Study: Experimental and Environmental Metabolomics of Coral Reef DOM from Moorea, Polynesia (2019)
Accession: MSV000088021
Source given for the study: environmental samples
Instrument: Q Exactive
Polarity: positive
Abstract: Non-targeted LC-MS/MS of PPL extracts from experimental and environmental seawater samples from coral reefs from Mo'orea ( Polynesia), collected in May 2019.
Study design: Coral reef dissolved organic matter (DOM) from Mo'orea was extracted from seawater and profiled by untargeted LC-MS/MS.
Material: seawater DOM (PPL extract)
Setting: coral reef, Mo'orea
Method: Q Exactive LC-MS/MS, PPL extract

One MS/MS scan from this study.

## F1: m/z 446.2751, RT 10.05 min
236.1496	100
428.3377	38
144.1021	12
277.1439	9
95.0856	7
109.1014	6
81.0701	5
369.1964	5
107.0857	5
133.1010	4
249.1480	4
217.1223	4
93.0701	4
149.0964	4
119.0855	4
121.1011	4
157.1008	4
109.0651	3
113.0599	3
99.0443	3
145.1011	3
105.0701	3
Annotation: Composition C22H40NO8+; not identified further. A better scan would help confirm this. Confidence 0.96.
